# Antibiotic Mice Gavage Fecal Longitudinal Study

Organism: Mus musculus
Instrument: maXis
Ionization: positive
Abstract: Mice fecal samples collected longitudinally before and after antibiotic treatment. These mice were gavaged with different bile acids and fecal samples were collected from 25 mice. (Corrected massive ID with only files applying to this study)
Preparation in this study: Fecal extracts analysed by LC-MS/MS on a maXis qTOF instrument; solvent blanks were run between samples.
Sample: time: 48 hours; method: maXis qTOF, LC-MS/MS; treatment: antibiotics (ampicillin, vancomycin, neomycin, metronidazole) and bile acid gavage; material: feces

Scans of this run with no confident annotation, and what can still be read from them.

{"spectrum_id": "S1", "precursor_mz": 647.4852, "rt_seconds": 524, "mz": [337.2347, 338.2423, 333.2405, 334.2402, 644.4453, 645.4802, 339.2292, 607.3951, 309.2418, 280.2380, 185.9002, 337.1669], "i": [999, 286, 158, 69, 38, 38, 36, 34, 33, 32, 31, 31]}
Likely formula C37H68O7 ([M+Na]+, ion C37H68NaO7+). Another ion of the same compound would help confirm this. Confidence 0.71.

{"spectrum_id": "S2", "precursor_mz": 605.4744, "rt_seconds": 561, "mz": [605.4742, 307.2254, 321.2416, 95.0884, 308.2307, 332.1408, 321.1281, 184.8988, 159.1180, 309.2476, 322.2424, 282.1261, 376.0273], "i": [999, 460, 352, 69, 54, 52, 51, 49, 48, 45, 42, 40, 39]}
Best ion formula, uncertain: C35H66NaO6+. This scan alone may not settle the call. Confidence 0.69.

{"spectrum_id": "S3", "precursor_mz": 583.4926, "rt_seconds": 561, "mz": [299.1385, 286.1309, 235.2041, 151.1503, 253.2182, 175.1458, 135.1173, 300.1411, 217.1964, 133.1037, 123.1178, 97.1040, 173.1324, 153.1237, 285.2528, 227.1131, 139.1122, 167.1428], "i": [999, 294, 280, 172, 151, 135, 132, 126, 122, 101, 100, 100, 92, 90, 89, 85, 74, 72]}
Best ion formula, uncertain: C35H67O6+. Another ion of the same compound would help confirm this. Much of the strong signal is not assigned to this ion.

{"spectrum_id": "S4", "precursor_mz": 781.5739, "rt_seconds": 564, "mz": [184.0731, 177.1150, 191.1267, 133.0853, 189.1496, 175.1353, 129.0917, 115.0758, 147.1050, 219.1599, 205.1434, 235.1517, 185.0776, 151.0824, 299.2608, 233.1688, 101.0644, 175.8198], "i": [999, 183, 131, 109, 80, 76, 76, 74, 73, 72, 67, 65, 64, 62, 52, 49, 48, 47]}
Low-mass fragments fit 129.0917 C7H13O2+, 115.0758 C6H11O2+. No formula scored well. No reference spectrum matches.

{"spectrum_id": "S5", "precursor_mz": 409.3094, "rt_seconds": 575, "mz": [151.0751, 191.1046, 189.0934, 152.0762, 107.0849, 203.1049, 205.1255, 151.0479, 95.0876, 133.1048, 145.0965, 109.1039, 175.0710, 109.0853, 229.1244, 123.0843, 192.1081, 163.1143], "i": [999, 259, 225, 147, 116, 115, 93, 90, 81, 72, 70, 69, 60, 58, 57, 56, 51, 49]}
Best ion formula, uncertain: C28H41O2+. Likely class: Prenol lipids. Confidence 0.58.
Possible structures (probability): CC(C)=CCCC(C)=CCCC(C)=CCCC1(C)C=Cc2cc(O)c(C)c(C)c2O1 as [M+H]+: 0.22; 13'-Hydroxy-gamma-tocotrienol, CC(=CCCC(C)=CCCC(C)=CCCC1(C)CCc2cc(O)c(C)c(C)c2O1)CO as [M+H-H2O]+: 0.03; not listed: 0.75

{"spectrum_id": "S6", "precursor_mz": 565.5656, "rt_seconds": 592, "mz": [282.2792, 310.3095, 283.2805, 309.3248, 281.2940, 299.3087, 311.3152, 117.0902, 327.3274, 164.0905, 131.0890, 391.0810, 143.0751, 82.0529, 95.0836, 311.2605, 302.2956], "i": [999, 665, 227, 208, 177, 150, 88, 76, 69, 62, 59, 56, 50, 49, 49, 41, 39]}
Main product ions: 310.3095 C20H40NO+, 282.2792 C18H36NO+. Likely N-[2-(hexadecanoylamino)ethyl]octadecanamide, CCCCCCCCCCCCCCCCCC(=O)NCCNC(=O)CCCCCCCCCCCCCCC or a close isomer (C36H72N2O2, [M+H]+). Confidence 0.72.
Possible structures for C36H72N2O2 [M+H]+ (probability): N-[2-(hexadecanoylamino)ethyl]octadecanamide, CCCCCCCCCCCCCCCCCC(=O)NCCNC(=O)CCCCCCCCCCCCCCC: 0.72; not listed: 0.28

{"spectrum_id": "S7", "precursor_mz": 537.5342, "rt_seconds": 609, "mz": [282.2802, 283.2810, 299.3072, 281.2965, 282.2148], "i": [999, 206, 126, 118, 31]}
Peaks explained: 299.3072 C18H39N2O+, 282.2802 C18H36NO+, 281.2965 C18H37N2+. Tentatively N-[2-(hexadecanoylamino)ethyl]hexadecanamide, CCCCCCCCCCCCCCCC(=O)NCCNC(=O)CCCCCCCCCCCCCCC or a related isomer (C34H68N2O2, [M+H]+). Likely class: Fatty Acyls. Confidence 0.68.
Possible structures for C34H68N2O2 [M+H]+ (probability): N-[2-(hexadecanoylamino)ethyl]hexadecanamide, CCCCCCCCCCCCCCCC(=O)NCCNC(=O)CCCCCCCCCCCCCCC: 0.68; not listed: 0.32

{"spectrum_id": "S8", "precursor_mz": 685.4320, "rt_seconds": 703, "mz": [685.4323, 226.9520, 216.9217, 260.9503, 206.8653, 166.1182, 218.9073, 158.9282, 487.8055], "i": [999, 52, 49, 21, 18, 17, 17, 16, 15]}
Best ion formula, uncertain: C42H63NaO4P+. Another ion of the same compound would help confirm this.

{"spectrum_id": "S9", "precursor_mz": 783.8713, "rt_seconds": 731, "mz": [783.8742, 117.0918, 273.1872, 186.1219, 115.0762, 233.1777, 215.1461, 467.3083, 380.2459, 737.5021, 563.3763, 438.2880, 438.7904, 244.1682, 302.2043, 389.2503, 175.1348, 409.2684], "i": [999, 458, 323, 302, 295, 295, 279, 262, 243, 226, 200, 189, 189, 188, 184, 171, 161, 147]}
Low-mass fragments fit 117.0918 C6H13O2+, 115.0762 C6H11O2+. No formula scored well. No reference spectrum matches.

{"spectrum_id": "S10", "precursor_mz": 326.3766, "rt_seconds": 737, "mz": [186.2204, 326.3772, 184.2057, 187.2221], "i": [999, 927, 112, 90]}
Best ion formula, uncertain: C22H48N+. This scan alone may not settle the call.

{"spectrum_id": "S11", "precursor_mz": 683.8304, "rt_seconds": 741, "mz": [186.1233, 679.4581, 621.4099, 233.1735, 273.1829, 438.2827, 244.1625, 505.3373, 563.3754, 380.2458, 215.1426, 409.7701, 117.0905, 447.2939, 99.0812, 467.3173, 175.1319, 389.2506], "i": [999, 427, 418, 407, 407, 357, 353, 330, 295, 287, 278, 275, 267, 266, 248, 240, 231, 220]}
Low-mass fragments fit 99.0812 C6H11O+. No formula scored well. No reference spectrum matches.
